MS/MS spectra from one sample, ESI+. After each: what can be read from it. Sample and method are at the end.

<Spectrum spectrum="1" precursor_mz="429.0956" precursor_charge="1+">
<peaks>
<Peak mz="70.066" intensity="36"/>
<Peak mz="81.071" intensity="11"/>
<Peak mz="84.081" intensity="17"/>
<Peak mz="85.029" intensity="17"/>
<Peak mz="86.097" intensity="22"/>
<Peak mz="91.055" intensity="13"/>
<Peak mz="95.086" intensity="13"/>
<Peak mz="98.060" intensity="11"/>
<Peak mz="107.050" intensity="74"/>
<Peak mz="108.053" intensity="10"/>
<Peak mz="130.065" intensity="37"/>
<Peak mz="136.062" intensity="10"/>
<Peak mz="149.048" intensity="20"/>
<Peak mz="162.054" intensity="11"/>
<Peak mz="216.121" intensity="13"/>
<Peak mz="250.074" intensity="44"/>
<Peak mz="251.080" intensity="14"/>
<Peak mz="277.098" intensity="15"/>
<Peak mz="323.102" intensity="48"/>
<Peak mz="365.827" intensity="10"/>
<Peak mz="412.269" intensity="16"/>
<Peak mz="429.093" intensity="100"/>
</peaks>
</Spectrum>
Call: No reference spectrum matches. No confident formula. Fragments with one fitting formula: 136.062 C5H6N5+, 130.065 C9H8N+, 107.050 C7H7O+, 98.060 C5H8NO+, 95.086 C7H11+, 91.055 C7H7+, 86.097 C5H12N+, 85.029 C4H5O2+, 84.081 C5H10N+, 81.071 C6H9+, 70.066 C4H8N+. Often a marker: 130.065 (indole methylene), 91.055 (benzyl or tropylium), 86.097 (leucine or isoleucine immonium); isomers are possible. Elutes at 624 s.

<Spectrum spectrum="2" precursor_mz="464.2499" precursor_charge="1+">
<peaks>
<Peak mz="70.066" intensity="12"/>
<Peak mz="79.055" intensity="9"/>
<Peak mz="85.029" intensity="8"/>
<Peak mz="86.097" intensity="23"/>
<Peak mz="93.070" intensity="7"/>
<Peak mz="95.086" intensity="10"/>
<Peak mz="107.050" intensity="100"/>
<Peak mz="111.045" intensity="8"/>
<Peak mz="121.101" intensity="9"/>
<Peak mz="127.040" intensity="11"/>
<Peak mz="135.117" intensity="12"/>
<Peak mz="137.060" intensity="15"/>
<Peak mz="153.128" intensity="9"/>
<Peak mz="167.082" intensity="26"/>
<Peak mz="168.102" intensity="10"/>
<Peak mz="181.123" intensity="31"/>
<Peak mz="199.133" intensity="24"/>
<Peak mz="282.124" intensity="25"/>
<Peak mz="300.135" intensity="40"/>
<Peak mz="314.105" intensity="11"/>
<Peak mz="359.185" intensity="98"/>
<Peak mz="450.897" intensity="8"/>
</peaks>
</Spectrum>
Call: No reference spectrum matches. No confident formula. Fragments with one fitting formula: 167.082 C8H11N2O2+, 135.117 C10H15+, 127.040 C6H7O3+, 121.101 C9H13+, 111.045 C6H7O2+, 107.050 C7H7O+, 95.086 C7H11+, 93.070 C7H9+, 86.097 C5H12N+, 85.029 C4H5O2+, 79.055 C6H7+, 70.066 C4H8N+. Often a marker: 86.097 (leucine or isoleucine immonium); isomers are possible. Elutes at 627 s.

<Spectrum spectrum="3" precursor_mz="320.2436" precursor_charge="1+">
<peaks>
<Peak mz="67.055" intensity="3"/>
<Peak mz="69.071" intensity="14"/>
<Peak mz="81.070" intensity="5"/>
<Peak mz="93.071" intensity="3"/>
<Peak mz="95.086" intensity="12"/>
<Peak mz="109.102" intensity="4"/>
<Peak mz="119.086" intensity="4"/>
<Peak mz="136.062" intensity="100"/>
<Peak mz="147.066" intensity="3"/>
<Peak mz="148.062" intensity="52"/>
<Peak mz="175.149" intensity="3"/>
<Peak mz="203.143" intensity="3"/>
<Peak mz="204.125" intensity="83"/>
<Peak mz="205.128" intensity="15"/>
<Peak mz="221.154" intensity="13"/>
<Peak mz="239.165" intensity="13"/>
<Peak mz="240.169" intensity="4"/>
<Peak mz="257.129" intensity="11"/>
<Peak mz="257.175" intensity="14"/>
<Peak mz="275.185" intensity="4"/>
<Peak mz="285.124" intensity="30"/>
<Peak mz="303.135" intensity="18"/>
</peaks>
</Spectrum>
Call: Tentative composition C16H34NO5+. A better scan would help confirm this. Estimated probability 0.70. Elutes at 625 s.
Fragment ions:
  69.071 C5H9+
  81.070 C6H9+
  95.086 C7H11+
  148.062 C5H10NO4+
  204.125 C9H18NO4+
  239.165 C14H23O3+ loss of C2H11NO2
  257.175 C14H25O4+ loss of C2H9NO

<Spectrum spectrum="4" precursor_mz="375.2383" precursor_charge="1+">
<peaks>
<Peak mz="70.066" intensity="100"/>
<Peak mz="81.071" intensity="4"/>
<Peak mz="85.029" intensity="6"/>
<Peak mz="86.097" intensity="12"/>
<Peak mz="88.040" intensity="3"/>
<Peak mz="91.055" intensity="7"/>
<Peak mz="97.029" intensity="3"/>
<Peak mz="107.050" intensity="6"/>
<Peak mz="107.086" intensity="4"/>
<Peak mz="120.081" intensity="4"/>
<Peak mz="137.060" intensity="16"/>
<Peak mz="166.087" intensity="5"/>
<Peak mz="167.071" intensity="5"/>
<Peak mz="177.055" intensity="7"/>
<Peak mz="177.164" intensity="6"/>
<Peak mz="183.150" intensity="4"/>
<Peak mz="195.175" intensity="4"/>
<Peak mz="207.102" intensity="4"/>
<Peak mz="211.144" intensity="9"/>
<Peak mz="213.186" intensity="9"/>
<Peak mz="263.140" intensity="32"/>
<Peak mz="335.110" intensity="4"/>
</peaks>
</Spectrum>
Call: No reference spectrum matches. No confident formula. Fragments with one fitting formula: 107.050 C7H7O+, 91.055 C7H7+, 86.097 C5H12N+, 85.029 C4H5O2+, 70.066 C4H8N+. Often a marker: 70.066 (proline immonium); isomers are possible. Elutes at 627 s.

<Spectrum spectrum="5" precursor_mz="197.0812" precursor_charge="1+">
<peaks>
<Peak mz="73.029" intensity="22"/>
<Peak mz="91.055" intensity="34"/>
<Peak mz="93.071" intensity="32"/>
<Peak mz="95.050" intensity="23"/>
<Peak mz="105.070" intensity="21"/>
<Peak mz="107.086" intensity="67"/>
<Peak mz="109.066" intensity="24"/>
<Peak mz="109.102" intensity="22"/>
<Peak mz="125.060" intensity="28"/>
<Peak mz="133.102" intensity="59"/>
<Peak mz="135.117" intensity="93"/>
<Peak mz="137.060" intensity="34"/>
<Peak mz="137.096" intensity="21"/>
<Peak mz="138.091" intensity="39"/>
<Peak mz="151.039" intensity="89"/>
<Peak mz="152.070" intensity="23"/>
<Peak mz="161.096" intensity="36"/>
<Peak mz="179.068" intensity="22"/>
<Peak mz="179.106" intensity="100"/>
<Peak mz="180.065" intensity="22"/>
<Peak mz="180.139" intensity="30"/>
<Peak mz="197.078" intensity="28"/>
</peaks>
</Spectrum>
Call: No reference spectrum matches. No confident formula. Neutral losses: C2H6O to 151.039, C2H4O2 to 137.060. Fragments with one fitting formula: 151.039 C8H7O3+, 125.060 C7H9O2+, 109.102 C8H13+, 109.066 C7H9O+, 107.086 C8H11+, 105.070 C8H9+, 95.050 C6H7O+, 93.071 C7H9+, 91.055 C7H7+, 73.029 C3H5O2+. Often a marker: 91.055 (benzyl or tropylium); isomers are possible. Elutes at 624 s.

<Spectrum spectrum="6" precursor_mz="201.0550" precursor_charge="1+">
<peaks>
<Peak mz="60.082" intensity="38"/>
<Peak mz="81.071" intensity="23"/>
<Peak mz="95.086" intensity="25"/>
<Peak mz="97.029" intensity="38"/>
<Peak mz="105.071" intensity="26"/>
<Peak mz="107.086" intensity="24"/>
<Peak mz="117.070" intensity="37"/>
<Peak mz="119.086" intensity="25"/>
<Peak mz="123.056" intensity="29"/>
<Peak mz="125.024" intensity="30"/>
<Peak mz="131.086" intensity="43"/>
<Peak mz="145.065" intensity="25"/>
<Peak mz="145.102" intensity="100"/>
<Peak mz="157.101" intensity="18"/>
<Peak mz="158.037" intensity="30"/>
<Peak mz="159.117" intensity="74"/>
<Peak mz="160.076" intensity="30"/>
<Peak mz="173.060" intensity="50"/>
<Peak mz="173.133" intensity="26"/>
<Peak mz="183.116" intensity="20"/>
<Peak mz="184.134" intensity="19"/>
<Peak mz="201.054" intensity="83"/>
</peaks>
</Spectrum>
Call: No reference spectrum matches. No confident formula. Neutral losses: CO to 173.060. Fragments with one fitting formula: 145.065 C10H9O+, 123.056 C6H7N2O+, 81.071 C6H9+. Elutes at 624 s.

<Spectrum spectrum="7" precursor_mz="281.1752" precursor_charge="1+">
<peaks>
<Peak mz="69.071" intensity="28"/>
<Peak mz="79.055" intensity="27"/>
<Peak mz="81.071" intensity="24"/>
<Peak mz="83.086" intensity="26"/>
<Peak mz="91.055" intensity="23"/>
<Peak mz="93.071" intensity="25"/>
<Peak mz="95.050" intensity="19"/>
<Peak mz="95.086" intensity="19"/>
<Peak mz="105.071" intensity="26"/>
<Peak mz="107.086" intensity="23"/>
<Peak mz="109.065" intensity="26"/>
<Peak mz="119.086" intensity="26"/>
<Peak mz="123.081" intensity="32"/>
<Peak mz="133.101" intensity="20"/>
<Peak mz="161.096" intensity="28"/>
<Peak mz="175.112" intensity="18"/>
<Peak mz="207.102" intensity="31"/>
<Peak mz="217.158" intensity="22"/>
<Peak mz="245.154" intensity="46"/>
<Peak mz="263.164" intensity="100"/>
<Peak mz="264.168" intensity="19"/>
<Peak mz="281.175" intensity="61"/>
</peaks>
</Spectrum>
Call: Ion formula C16H25O4+; adduct and structure open. Estimated probability 1.00. Elutes at 624 s.
Fragment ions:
  69.071 C5H9+
  79.055 C6H7+
  81.071 C6H9+
  83.086 C6H11+
  91.055 C7H7+
  93.071 C7H9+
  95.050 C6H7O+
  95.086 C7H11+
  105.071 C8H9+
  107.086 C8H11+
  109.065 C7H9O+
  119.086 C9H11+
  123.081 C8H11O+
  133.101 C10H13+
  161.096 C11H13O+
  175.112 C12H15O+
  207.102 C12H15O3+ loss of C4H10O
  281.175 precursor

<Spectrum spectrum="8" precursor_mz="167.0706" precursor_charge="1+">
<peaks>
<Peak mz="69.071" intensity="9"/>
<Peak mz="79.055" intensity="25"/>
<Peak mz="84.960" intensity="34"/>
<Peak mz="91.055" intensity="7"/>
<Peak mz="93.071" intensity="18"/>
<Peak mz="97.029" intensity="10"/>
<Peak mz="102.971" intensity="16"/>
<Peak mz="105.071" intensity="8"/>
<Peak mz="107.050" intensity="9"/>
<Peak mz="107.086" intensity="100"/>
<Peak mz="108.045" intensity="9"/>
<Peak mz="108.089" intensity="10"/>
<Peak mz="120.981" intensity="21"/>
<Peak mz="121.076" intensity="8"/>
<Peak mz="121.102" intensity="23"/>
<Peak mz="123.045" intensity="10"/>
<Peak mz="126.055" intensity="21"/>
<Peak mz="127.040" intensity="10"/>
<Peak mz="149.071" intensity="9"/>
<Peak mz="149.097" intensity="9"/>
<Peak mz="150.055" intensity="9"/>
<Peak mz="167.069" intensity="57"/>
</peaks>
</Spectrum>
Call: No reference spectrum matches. No confident formula. Neutral losses: C2H2O3 to 93.071. Fragments with one fitting formula: 127.040 C6H7O3+, 126.055 C6H8NO2+, 123.045 C7H7O2+, 121.076 C7H9N2+, 108.045 C6H6NO+, 107.086 C8H11+, 107.050 C7H7O+, 105.071 C8H9+, 97.029 C5H5O2+, 93.071 C7H9+, 91.055 C7H7+, 79.055 C6H7+, 69.071 C5H9+. Elutes at 625 s.

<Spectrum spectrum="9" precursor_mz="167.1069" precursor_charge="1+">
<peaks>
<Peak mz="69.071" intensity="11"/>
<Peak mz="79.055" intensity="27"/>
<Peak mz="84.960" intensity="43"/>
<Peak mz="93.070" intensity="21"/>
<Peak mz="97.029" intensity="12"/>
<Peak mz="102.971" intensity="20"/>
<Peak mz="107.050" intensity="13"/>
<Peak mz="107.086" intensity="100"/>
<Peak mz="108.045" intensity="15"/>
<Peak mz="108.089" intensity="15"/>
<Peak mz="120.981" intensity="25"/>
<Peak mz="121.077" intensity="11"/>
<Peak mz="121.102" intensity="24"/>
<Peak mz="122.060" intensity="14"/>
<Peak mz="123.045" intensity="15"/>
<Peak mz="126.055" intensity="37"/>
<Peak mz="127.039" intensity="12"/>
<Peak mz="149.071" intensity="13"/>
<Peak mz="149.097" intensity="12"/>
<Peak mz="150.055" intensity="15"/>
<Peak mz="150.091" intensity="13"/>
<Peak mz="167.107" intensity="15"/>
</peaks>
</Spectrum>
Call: Likely formula C10H14O2 ([M+H]+, ion C10H15O2+). Estimated probability 0.87. Elutes at 626 s.
Fragment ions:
  69.071 C5H9+ loss of C5H6O2
  79.055 C6H7+ loss of C4H8O2
  93.070 C7H9+ loss of C3H6O2
  97.029 C5H5O2+ loss of C5H10
  107.050 C7H7O+ loss of C3H8O
  107.086 C8H11+ loss of C2H4O2
  121.102 C9H13+ loss of CH2O2
  123.045 C7H7O2+ loss of C3H8
  149.097 C10H13O+ loss of H2O
  167.107 precursor

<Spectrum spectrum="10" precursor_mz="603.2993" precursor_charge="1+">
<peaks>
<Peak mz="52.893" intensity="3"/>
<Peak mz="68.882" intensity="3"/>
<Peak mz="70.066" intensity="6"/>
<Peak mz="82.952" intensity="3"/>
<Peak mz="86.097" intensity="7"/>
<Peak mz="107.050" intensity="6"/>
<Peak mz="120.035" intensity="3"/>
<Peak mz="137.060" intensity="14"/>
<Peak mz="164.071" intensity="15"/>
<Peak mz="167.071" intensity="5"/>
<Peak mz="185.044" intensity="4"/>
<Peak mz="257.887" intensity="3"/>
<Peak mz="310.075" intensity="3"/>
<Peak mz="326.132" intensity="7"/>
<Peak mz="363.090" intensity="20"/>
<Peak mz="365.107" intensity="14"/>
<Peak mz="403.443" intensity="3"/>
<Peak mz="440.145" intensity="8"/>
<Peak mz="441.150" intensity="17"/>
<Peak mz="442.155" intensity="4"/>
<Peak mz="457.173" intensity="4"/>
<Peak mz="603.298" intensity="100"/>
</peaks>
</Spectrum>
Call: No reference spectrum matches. No confident formula. Fragments with one fitting formula: 107.050 C7H7O+, 86.097 C5H12N+, 70.066 C4H8N+. Often a marker: 86.097 (leucine or isoleucine immonium), 70.066 (proline immonium); isomers are possible. Elutes at 627 s.

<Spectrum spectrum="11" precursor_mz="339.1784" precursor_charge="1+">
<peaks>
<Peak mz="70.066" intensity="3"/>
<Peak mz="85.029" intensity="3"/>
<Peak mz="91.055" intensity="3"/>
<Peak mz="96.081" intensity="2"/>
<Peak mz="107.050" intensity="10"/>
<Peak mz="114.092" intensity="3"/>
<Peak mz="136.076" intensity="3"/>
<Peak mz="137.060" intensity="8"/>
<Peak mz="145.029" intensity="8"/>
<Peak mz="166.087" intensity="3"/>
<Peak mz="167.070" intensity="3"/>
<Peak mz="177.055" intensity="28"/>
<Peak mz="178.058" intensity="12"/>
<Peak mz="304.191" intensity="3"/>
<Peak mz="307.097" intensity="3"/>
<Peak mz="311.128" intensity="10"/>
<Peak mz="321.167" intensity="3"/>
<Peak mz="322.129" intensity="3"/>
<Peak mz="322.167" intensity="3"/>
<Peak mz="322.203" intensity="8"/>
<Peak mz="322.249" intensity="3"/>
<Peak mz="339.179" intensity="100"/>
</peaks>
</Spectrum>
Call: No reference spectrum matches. No confident formula. Fragments with one fitting formula: 136.076 C8H10NO+, 114.092 C6H12NO+, 107.050 C7H7O+, 96.081 C6H10N+, 91.055 C7H7+, 85.029 C4H5O2+, 70.066 C4H8N+. Elutes at 627 s.

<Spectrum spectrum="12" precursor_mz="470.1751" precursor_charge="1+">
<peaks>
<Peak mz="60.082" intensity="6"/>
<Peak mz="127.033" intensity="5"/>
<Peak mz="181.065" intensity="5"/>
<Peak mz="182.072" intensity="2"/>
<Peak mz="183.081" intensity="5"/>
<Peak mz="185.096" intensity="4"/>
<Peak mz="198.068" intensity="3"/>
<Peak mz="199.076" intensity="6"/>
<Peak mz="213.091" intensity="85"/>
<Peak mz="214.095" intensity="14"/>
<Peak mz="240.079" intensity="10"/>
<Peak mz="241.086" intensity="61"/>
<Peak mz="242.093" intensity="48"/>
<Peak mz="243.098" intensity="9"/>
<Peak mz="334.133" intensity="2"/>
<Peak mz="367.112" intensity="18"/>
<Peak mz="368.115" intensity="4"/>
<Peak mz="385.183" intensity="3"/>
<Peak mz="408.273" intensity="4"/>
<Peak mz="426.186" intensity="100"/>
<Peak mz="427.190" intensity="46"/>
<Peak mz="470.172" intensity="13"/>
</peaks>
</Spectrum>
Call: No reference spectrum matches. Formula candidates: C24H28N3O5S+ (score 0.43, explains 79%). Neutral losses: CO2 to 426.186. Elutes at 626 s.

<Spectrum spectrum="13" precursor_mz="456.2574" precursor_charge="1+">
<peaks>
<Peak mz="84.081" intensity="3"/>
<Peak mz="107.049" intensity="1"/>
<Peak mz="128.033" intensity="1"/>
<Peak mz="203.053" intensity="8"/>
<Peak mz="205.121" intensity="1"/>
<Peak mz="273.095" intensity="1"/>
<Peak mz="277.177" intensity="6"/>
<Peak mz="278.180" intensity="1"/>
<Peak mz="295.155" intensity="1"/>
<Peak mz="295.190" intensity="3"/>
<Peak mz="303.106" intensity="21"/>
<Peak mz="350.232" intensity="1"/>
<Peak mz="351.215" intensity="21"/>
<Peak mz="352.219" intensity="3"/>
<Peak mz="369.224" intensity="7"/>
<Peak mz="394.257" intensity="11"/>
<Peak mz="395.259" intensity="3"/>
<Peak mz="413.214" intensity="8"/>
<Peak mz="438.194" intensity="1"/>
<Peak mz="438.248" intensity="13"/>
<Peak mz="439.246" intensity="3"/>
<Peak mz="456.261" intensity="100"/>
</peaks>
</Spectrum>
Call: Likely formula C21H39NO8 ([M+Na]+, ion C21H39NNaO8+). Estimated probability 0.85. Elutes at 626 s.
Fragment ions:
  84.081 C5H10N+
  128.033 C3H7NNaO3+
  203.053 C6H12NaO6+
  205.121 C11H18NaO2+
  295.190 C15H28NaO4+
  303.106 C11H20NaO8+
  351.215 C18H32NaO5+
  438.248 C21H37NNaO7+ loss of H2O
  456.261 precursor

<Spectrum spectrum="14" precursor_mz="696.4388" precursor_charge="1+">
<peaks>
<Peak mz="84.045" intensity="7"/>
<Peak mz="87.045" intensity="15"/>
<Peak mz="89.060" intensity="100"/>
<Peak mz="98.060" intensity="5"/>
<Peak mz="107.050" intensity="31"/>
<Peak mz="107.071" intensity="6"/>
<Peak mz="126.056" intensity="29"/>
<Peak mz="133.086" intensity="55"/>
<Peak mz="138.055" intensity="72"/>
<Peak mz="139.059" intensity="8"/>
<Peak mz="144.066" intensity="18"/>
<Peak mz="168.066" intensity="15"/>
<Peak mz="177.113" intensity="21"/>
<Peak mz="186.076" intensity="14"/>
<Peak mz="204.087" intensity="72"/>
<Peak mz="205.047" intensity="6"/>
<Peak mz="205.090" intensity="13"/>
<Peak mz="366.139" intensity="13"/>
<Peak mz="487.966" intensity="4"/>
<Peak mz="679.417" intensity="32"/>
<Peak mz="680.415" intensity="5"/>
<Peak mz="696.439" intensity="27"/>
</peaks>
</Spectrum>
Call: Tentative composition C30H66NO16+. Estimated probability 0.65. Elutes at 623 s.
Fragment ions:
  87.045 C4H7O2+
  89.060 C4H9O2+
  107.050 C7H7O+
  107.071 C4H11O3+
  133.086 C6H13O3+
  168.066 C8H10NO3+
  177.113 C8H17O4+
  186.076 C8H12NO4+
  204.087 C8H14NO5+
  696.439 precursor

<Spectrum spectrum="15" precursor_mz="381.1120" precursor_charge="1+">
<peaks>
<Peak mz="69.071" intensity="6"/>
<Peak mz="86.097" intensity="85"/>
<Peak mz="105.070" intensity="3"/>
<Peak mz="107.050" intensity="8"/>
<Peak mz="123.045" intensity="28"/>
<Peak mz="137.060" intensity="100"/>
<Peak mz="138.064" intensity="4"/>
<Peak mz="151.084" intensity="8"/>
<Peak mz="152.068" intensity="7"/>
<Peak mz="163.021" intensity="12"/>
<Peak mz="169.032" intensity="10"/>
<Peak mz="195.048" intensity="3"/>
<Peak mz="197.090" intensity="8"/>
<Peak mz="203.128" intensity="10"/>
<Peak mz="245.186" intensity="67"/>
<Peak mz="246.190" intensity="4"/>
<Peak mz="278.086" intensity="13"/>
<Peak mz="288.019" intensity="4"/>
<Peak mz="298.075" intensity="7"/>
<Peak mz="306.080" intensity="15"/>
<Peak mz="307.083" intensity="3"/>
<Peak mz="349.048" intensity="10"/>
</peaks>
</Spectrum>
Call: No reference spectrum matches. No confident formula. Neutral losses: C2H5NO2 to 306.080. Fragments with one fitting formula: 123.045 C7H7O2+, 107.050 C7H7O+, 86.097 C5H12N+, 69.071 C5H9+. Often a marker: 86.097 (leucine or isoleucine immonium); isomers are possible. Elutes at 627 s.

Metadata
Organism: Cyrtopodium glutiniferum
MS platform: Q Exactive Plus
Preparation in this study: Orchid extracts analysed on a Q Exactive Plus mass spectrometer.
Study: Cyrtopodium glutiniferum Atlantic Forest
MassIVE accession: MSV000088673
